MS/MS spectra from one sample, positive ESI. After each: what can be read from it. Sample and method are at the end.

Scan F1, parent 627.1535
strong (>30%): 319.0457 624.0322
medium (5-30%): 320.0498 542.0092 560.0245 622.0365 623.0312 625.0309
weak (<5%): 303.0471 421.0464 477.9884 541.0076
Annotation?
The ion is C27H31O17+. Much of the strong signal is not assigned to this ion. Eluted at 3.5 min.

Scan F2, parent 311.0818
strong (>30%): 108.0453 [C6H6NO+] 156.0121 [C6H6NO2S+ (piece *S(=O)(=O)c1ccc(N)cc1)] 156.0775
medium (5-30%): 92.0502 [C6H6N+ (piece *c1ccc(N)cc1)] 154.0617 [C6H8N3O2+ (piece *Nc1cc(OC)nc(OC)n1)] 155.0696 [C8H11O3+] 157.0799 173.0588 218.0226 [C6H8N3O4S+ (piece *S(=O)(=O)Nc1cc(OC)nc(OC)n1)] 245.1044 [C12H13N4O2+] 311.0818 [C12H15N4O4S+ (precursor)]
weak (<5%): 68.0508 80.0511 93.0558 96.0450 99.0568 109.0485 110.0359 110.0607 124.0498 126.0668 127.0521 141.0532 157.0143 157.0480 158.0101 158.0836 230.0809 246.1052
What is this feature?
Likely Sulfadimethoxine, COc1cc(NS(=O)(=O)c2ccc(N)cc2)nc(OC)n1 (C12H14N4O4S, [M+H]+). Likely class: Benzene and substituted derivatives. Eluted at 4.3 min.
Ranked candidates for C12H14N4O4S [M+H]+: 0.79 Sulfadimethoxine, COc1cc(NS(=O)(=O)c2ccc(N)cc2)nc(OC)n1; 0.09 sulphamoprine, COc1cc(OC)nc(NS(=O)(=O)c2ccc(N)cc2)n1; 0.05 Sulfadoxine, COc1ncnc(NS(=O)(=O)c2ccc(N)cc2)c1OC; 0.07 other

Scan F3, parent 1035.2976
strong (>30%): 147.0454 309.0967 [C15H17O7+]
medium (5-30%): 129.0542 [C6H9O3+] 291.0881 303.0514 [C15H11O7+] 304.0531 310.1046 449.1064 [C21H21O11+] 450.1043 455.1552 [C21H27O11+] 622.0254
weak (<5%): 441.1414
Best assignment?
Likely formula C47H54O26 ([M+H]+, ion C47H55O26+). Likely class: Flavonoids. Eluted at 4.4 min.

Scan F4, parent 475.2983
strong (>30%): 251.0478 307.1105 [C16H20O4P+] 363.1730 [C20H28O4P+]
medium (5-30%): 252.0516 308.1128 364.1758 419.2335 [C24H36O4P+]
weak (<5%): 147.1149 148.0890 175.0175 309.1147
What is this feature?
Likely formula C28H43O4P ([M+H]+, ion C28H44O4P+). Likely class: Organic phosphoric acids and derivatives. Eluted at 8.2 min.
Ranked candidates for C28H43O4P [M+H]+: 0.30 bis(2,4-ditert-butylphenyl) hydrogen phosphate, CC(C)(C)c1ccc(OP(=O)(O)Oc2ccc(C(C)(C)C)cc2C(C)(C)C)c(C(C)(C)C)c1; 0.07 bis(2,6-ditert-butylphenyl) hydrogen phosphate, CC(C)(C)c1cccc(C(C)(C)C)c1OP(=O)(O)Oc1c(C(C)(C)C)cccc1C(C)(C)C; 0.04 CC(C)(C)CC(C)(C)c1ccc(OP(=O)(O)Oc2ccc(C(C)(C)CC(C)(C)C)cc2)cc1; 0.03 bis(3,5-ditert-butylphenyl) hydrogen phosphate, CC(C)(C)c1cc(OP(=O)(O)Oc2cc(C(C)(C)C)cc(C(C)(C)C)c2)cc(C(C)(C)C)c1; 0.56 other

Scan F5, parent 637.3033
strong (>30%): 337.0248 393.0866 [C15H23O8P2+] 525.1760 [C25H35O8P2+] 581.2427 [C29H43O8P2+] 582.2454 637.3041 [C33H51O8P2+ (precursor)]
medium (5-30%): 147.1173 [C11H15+] 394.0869 526.1831
weak (<5%): 151.0159 227.0485 239.0504 295.0972 [C18H15O4+] 338.0266 469.1227 583.2540
What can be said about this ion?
Ion formula probably C33H51O8P2+. Eluted at 8.7 min.
Ranked candidates for C33H50O8P2 [M+H]+: 0.47 CC(C)(C)c1ccc(OP2(=O)OCC3(CO2)COP(=O)(Oc2ccc(C(C)(C)C)cc2C(C)(C)C)OC3)c(C(C)(C)C)c1; 0.53 other

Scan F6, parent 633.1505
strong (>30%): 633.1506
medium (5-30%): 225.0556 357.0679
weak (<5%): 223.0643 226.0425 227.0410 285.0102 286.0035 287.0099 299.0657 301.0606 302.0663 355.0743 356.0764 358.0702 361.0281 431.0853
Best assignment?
Reads as siloxane background ion. This scan alone may not settle the call. Eluted at 9.5 min.

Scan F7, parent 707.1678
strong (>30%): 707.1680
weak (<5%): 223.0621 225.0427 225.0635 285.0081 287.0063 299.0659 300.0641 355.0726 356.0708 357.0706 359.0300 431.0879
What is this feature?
Reads as siloxane background ion. Eluted at 10.0 min.

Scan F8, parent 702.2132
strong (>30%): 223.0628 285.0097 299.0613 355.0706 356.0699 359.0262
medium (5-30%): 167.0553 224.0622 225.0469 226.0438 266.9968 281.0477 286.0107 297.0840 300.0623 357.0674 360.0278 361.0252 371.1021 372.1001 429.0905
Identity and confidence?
Reads as siloxane background ion. Eluted at 10.0 min.

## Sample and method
Sample origin: Camellia sinensis
MS platform: maXis
Time: 1 minute brewing
Strain: Green tea
Extract: ethanol-water (9:1)
Brand: Higghing &
Method: C18 RP-UHPLC, maXis Impact HD, ESI positive
Material: brewed tea beverage
Project: Sytem wide MS class 2018 Food group 5 tea
Tags: tea, food, GFOP
MassIVE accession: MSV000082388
